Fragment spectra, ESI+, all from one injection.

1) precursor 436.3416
281.8059 / 82, 218.2713 / 75, 167.0342 / 125 <C8H7O4+>, 162.0580 / 67, 149.0231 / 1000 <C8H5O3+>, 91.9279 / 51, 76.9187 / 51, 71.0857 / 131 <C5H11+>, 57.0703 / 108 <C4H9+>
ID: C26H46NO4+; most likely C26H42O4 as [M+NH4]+. No structure assigned. Class: Benzene and substituted derivatives. RT = 0.1 min.
Chance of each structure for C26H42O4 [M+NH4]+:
11% Dinonyl phthalate, CCCCCCCCCOC(=O)c1ccccc1C(=O)OCCCCCCCCC
5% Octyl decyl phthalate, CCCCCCCCCCOC(=O)c1ccccc1C(=O)OCCCCCCCC
4% 1-O-heptyl 2-O-undecyl benzene-1,2-dicarboxylate, CCCCCCCCCCCOC(=O)c1ccccc1C(=O)OCCCCCCC
3% bis(2-ethylheptyl) benzene-1,2-dicarboxylate, CCCCCC(CC)COC(=O)c1ccccc1C(=O)OCC(CC)CCCCC
77% something else

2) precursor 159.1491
159.1492 / 116 <precursor>, 142.0863 / 65, 116.0470 / 583, 101.0596 / 1000, 100.0756 / 490 <C5H10NO+ (loss of C3H9N)>, 90.9765 / 203, 83.0492 / 391 <C5H7O+ (loss of C3H12N2)>, 70.0653 / 40 <C4H8N+ (loss of C4H11NO)>, 60.0812 / 698 <C3H10N+ (loss of C5H9NO)>, 55.0547 / 212 <C4H7+>
ID: Ion formula C8H19N2O+; adduct and structure open. RT = 0.3 min.
Chance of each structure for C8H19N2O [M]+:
12% CC(CC(N)=O)C[N+](C)(C)C (in silico)
8% (5-amino-5-oxopentyl)-trimethylazanium, C[N+](C)(C)CCCCC(N)=O
6% (5-amino-5-oxopentan-2-yl)-trimethylazanium, CC(CCC(N)=O)[N+](C)(C)C
74% something else

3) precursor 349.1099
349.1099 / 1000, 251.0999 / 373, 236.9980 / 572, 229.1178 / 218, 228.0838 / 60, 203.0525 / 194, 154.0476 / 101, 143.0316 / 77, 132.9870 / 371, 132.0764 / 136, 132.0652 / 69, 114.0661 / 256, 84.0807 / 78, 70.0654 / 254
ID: Precursor loses C6H10O4 to 203.0525. Fragments with one fitting formula: 132.0652 C5H10NO3+, 114.0661 C4H8N3O+, 84.0807 C5H10N+, 70.0654 C4H8N+. RT = 0.3 min

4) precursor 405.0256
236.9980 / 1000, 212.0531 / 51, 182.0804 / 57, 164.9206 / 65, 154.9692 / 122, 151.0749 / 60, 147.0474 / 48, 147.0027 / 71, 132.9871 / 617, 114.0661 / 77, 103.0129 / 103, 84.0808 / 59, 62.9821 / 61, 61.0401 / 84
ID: Fragments with one fitting formula: 114.0661 C4H8N3O+, 84.0808 C5H10N+. RT = 0.4 min

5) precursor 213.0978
195.1121 / 48, 195.0775 / 31, 186.1066 / 33, 185.1031 / 1000 <C7H13N4O2+ (loss of CO)>, 170.0797 / 391 <C6H10N4O2+•>, 168.0291 / 73, 167.0813 / 50, 166.0857 / 33, 149.0710 / 51, 139.0025 / 139, 114.0661 / 45 <C4H8N3O+ (loss of C4H5NO2)>, 109.0759 / 35, 84.0808 / 44 <C5H10N+>, 70.0654 / 115 <C4H8N+>
ID: C8H13N4O3+; most likely C8H12N4O3 as [M+H]+. No structure assigned. This scan alone may not settle the call. RT = 0.5 min.
Chance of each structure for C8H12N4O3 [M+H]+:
43% CN(C=O)c1c(N)n(C)c(=O)n(C)c1=O
57% something else

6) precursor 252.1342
252.1324 / 185 <precursor>, 208.1441 / 525 <C11H18N3O+ (loss of CO2)>, 162.0775 / 150, 151.0868 / 121 <C8H11N2O+>, 150.1026 / 782 <C8H12N3+>, 138.0496 / 106, 137.0458 / 825, 136.0618 / 121, 114.0662 / 182 <C4H8N3O+>, 112.0756 / 181 <C6H10NO+>, 109.0760 / 1000 <C6H9N2+>, 97.0761 / 126 <C5H9N2+>, 96.0682 / 100, 84.0808 / 189 <C5H10N+>
ID: Tentative composition C12H18N3O3+. This ion alone may not settle the call. RT = 0.6 min

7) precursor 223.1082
181.0718 / 78, 180.1016 / 63 <C10H14NO2+ (loss of HNCO)>, 176.1069 / 283, 176.0900 / 69, 163.0029 / 69, 158.0966 / 65, 123.0804 / 93 <C8H11O+>, 120.0807 / 1000 <C8H10N+>, 116.0706 / 62 <C5H10NO2+>, 114.0913 / 83 <C6H12NO+>, 95.0855 / 62 <C7H11+>, 94.0650 / 66 <C6H8N+>, 81.0700 / 72 <C6H9+>, 61.0401 / 92
ID: C11H15N2O3+; most likely C11H14N2O3 as [M+H]+. No structure assigned. This scan alone may not settle the call. RT = 0.6 min

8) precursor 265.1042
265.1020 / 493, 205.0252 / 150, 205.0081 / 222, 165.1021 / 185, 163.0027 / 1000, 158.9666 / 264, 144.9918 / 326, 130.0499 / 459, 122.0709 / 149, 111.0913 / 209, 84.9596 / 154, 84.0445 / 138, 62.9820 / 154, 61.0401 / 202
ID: Fragments with one fitting formula: 130.0499 C5H8NO3+, 122.0709 C6H8N3+, 111.0913 C6H11N2+, 84.0445 C4H6NO+. RT = 0.6 min

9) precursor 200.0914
184.0604 / 423 <C8H10NO4+ (loss of CH4)>, 182.1174 / 377, 182.0812 / 108 <C9H12NO3+ (loss of H2O)>, 165.0908 / 168, 164.1070 / 195, 164.0703 / 257 <C9H10NO2+ (loss of 2 H2O)>, 155.0816 / 109, 154.0860 / 162 <C8H12NO2+ (loss of CH2O2)>, 140.0705 / 1000 <C7H10NO2+ (loss of C2H4O2)>, 137.0961 / 131, 135.0804 / 109, 125.0232 / 215 <C6H5O3+ (loss of C3H9NO)>, 98.0600 / 186 <C5H8NO+>, 93.0698 / 126 <C7H9+>
ID: C9H14NO4+; most likely C9H13NO4 as [M+H]+. No structure assigned. RT = 0.7 min

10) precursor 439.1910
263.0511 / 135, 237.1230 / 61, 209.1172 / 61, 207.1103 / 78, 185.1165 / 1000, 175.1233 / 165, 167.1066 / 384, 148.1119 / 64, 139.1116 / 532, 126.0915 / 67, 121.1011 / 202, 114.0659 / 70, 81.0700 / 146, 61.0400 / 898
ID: Ranked ion formulas (unconfirmed): C17H31N2O11+, score 0.43. Fragments with one fitting formula: 148.1119 C10H14N+, 139.1116 C9H15O+, 126.0915 C7H12NO+, 121.1011 C9H13+, 114.0659 C4H8N3O+, 81.0700 C6H9+. RT = 0.7 min

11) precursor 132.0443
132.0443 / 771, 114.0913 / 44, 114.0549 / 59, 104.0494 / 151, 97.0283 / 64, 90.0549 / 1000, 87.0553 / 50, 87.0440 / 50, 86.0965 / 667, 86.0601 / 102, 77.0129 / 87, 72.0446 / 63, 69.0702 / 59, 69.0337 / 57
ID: Ion formula C8H6NO+; adduct and structure open. This ion alone may not settle the call. Some main peaks are unassigned, so the spectrum may be mixed. RT = 0.8 min

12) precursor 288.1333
288.1338 / 1000 <precursor>, 244.1447 / 144 <C14H18N3O+ (loss of CO2)>, 170.0922 / 247 <C7H12N3O2+>, 153.0660 / 134 <C7H9N2O2+>, 130.0499 / 97 <C5H8NO3+>, 127.0753 / 168 <C7H11O2+>, 126.1025 / 214 <C6H12N3+>, 109.0760 / 729 <C6H9N2+>, 99.0804 / 98 <C6H11O+>, 96.0681 / 80, 85.0284 / 539 <C4H5O2+>, 84.0444 / 62 <C4H6NO+>, 81.0699 / 139 <C6H9+>, 60.0812 / 71 <C3H10N+>
ID: Ion formula C15H18N3O3+; adduct and structure open. Class: Carboxylic acids and derivatives. This scan alone may not settle the call. RT = 0.8 min

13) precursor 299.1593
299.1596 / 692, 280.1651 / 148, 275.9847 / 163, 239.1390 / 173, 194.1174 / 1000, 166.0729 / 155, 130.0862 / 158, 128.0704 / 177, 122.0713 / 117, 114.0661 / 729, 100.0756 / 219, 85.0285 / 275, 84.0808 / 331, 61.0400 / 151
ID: Precursor loses C2H4O2 to 239.1390. Fragments with one fitting formula: 130.0862 C6H12NO2+, 128.0704 C6H10NO2+, 122.0713 C6H8N3+, 114.0661 C4H8N3O+, 100.0756 C5H10NO+, 85.0285 C4H5O2+, 84.0808 C5H10N+. RT = 0.8 min

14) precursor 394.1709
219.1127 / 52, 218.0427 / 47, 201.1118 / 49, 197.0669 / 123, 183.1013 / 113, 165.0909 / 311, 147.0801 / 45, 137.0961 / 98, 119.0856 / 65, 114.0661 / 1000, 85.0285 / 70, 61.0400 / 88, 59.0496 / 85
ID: Fragments with one fitting formula: 137.0961 C9H13O+, 119.0856 C9H11+, 114.0661 C4H8N3O+, 85.0285 C4H5O2+, 59.0496 C3H7O+. RT = 0.8 min

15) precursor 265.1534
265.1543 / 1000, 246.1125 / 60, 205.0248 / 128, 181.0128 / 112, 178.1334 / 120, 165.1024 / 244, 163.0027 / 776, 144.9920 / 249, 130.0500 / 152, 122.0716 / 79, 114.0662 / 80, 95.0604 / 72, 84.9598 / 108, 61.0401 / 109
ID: Tentative composition C14H21N2O3+. The call may need more than this one scan. RT = 0.8 min

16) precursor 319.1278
319.1293 / 618 <precursor>, 301.1177 / 830 <C16H17N2O4+ (loss of H2O)>, 211.0864 / 710 <C13H11N2O+>, 198.0874 / 289, 187.0716 / 258 <C7H11N2O4+>, 169.1328 / 175, 159.0764 / 1000 <C6H11N2O3+>, 143.1179 / 159, 132.1017 / 416 <C6H14NO2+>, 121.0643 / 222 <C8H9O+>, 114.0662 / 246, 100.0755 / 165 <C5H10NO+>, 86.0965 / 619 <C5H12N+>, 85.0284 / 176 <C4H5O2+>
ID: Tentative composition C16H19N2O5+. RT = 0.8 min

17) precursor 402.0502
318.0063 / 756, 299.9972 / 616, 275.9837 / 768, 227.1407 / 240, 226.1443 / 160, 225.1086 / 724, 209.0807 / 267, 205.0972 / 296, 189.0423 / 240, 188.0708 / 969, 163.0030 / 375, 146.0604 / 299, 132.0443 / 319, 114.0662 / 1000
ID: Unassigned. RT = 0.8 min

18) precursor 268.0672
250.1434 / 343, 245.0333 / 92, 222.1602 / 242, 208.1449 / 1000, 136.0618 / 101, 130.0499 / 825 <C5H8NO3+>, 121.0287 / 89 <C7H5O2+>, 121.0140 / 696 <C4H9S2+>, 114.0662 / 139, 105.0699 / 128 <C8H9+>, 89.0420 / 293, 88.0393 / 914 <C3H6NO2+>, 84.0444 / 240 <C4H6NO+>, 61.0400 / 92
ID: C9H18NO4S2+; most likely C9H17NO4S2 as [M+H]+. No structure assigned. Class: Carboxylic acids and derivatives. RT = 0.8 min.
Chance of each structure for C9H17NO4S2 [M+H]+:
35% CSCCCS(=O)CC(NC(C)=O)C(=O)O
65% something else

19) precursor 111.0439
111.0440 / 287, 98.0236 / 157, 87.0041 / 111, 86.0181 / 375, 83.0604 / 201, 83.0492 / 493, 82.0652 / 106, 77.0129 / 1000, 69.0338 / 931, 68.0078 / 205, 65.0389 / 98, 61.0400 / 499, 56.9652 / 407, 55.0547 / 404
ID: C6H7O2+; most likely C6H6O2 as [M+H]+. No structure assigned. RT = 0.9 min

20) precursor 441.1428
441.1434 / 1000 <precursor>, 254.1012 / 139 <C12H16NO5+>, 211.0570 / 135, 205.0973 / 150 <C11H13N2O2+>, 204.0437 / 975, 189.0737 / 131, 188.0704 / 643 <C11H10NO2+>, 162.0913 / 275 <C10H12NO+>, 156.0112 / 133 <C6H6NO2S+>, 146.0600 / 156 <C9H8NO+>, 132.0655 / 244 <C5H10NO3+>, 124.0868 / 502 <C6H10N3+>, 108.0443 / 578 <C6H6NO+>, 94.0651 / 311 <C6H8N+>
ID: Likely Cc1cc(C)nc(NS(=O)(=O)c2ccc(NC3OC(CO)C(O)C(O)C3O)cc2)n1 (C18H24N4O7S, [M+H]+). Class: Benzene and substituted derivatives. RT = 0.9 min.
Chance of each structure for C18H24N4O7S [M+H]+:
74% Cc1cc(C)nc(NS(=O)(=O)c2ccc(NC3OC(CO)C(O)C(O)C3O)cc2)n1
26% something else

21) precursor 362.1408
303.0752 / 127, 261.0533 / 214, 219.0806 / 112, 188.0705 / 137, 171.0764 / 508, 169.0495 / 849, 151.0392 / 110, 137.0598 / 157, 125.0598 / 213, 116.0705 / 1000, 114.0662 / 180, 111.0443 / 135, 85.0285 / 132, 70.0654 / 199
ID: Fragments with one fitting formula: 125.0598 C7H9O2+, 116.0705 C5H10NO2+, 114.0662 C4H8N3O+, 111.0443 C6H7O2+, 85.0285 C4H5O2+, 70.0654 C4H8N+. RT = 1.0 min

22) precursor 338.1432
274.1177 / 54, 255.0283 / 58, 235.1077 / 104, 177.1021 / 46, 173.0558 / 49, 166.0862 / 220 <C9H12NO2+>, 162.0549 / 242 <C9H8NO2+>, 145.0607 / 83, 127.0753 / 1000 <C7H11O2+>, 127.0503 / 80, 120.0808 / 482, 109.0648 / 176 <C7H9O+>, 85.0648 / 213 <C5H9O+>, 81.0700 / 140 <C6H9+>
ID: Tentative composition C13H24NO9+. RT = 1.0 min

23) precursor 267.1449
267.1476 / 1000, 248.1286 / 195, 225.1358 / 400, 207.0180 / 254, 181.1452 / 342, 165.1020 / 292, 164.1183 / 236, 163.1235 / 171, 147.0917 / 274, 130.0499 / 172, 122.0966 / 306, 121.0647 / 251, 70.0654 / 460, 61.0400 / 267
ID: Ranked ion formulas (unconfirmed): C12H19N4O3+, score 0.90. The first would be C12H18N4O3 as [M+H]+. Under C12H19N4O3+: fragments: 181.1452 C9H17N4+, 165.1020 C9H13N2O+, 164.1183 C9H14N3+, 163.1235 C10H15N2+, 147.0917 C9H11N2+, 130.0499 C5H8NO3+, 122.0966 C8H12N+, 121.0647 C8H9O+, 70.0654 C4H8N+. Precursor loses C3H2O3 to 181.1452. RT = 1.0 min

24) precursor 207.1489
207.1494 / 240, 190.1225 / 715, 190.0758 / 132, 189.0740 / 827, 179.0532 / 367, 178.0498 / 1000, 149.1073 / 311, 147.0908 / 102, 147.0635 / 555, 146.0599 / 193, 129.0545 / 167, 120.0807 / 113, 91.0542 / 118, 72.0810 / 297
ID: C12H19N2O+; most likely C12H18N2O as [M+H]+. No structure assigned. Some main peaks are unassigned, so the spectrum may be mixed. RT = 1.0 min

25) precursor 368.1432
229.0964 / 47 <C13H13N2O2+>, 192.0658 / 136 <C10H10NO3+>, 188.0706 / 44 <C11H10NO2+>, 175.0784 / 60, 166.0862 / 172 <C9H12NO2+>, 146.0601 / 58 <C9H8NO+>, 136.0619 / 213, 122.0712 / 53 <C6H8N3+>, 120.0807 / 216 <C8H10N+>, 114.0661 / 1000 <C4H8N3O+>, 85.0285 / 70 <C4H5O2+>, 84.0810 / 69 <C5H10N+>, 69.0702 / 70 <C5H9+>, 61.0401 / 256
ID: [M+H]+ of C16H21N3O7; a weak lead is Asp-Ser-Phe, NC(CC(=O)O)C(=O)NC(CO)C(=O)NC(Cc1ccccc1)C(=O)O or something close to it. RT = 1.1 min.
Chance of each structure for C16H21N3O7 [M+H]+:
6% Asp-Ser-Phe, NC(CC(=O)O)C(=O)NC(CO)C(=O)NC(Cc1ccccc1)C(=O)O
5% Ser-Asp-Phe, NC(CO)C(=O)NC(CC(=O)O)C(=O)NC(Cc1ccccc1)C(=O)O
89% something else

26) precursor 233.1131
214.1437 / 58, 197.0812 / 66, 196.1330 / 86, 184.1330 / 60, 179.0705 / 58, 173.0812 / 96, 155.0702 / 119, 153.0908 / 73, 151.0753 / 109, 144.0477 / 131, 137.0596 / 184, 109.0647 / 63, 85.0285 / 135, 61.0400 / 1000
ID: Ranked ion formulas (unconfirmed): C9H17N2O5+, score 0.27. Fragments with one fitting formula: 155.0702 C8H11O3+, 109.0647 C7H9O+, 85.0285 C4H5O2+. RT = 1.1 min

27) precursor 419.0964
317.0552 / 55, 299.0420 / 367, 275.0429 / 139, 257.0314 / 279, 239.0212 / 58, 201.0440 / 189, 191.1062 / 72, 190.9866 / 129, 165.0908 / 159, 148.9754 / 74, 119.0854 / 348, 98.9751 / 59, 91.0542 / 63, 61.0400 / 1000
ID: Fragments with one fitting formula: 119.0854 C9H11+, 91.0542 C7H7+. RT = 1.1 min

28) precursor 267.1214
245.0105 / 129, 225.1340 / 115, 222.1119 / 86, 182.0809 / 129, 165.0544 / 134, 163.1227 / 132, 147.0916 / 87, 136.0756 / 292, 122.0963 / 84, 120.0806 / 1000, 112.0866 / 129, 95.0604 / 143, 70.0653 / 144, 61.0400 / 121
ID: Fragments with one fitting formula: 163.1227 C10H15N2+, 147.0916 C9H11N2+, 136.0756 C8H10NO+, 122.0963 C8H12N+, 120.0806 C8H10N+, 112.0866 C5H10N3+, 95.0604 C5H7N2+, 70.0653 C4H8N+. RT = 1.1 min

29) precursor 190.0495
190.0496 / 701 <precursor>, 173.0806 / 124, 163.0585 / 39, 162.0548 / 1000 <C9H8NO2+ (loss of CO)>, 155.0702 / 50, 137.0595 / 134, 127.0752 / 32
ID: [M+H]+ of C10H7NO3; best candidate, uncertain: Kynurenic acid, O=C(O)c1cc(=O)c2ccccc2[nH]1. RT = 1.1 min.
Chance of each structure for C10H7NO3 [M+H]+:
63% Kynurenic acid, O=C(O)c1cc(=O)c2ccccc2[nH]1
6% 8-hydroxy-2-quinolinecarboxylic acid, O=C(O)c1ccc2cccc(O)c2n1
31% something else

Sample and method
Species: Homo sapiens
Mass spectrometer: Q Exactive
Method: C18 RP-UHPLC, positive mode, Q Exactive
Material: urine
Data set: IIN - Seed Urine Data
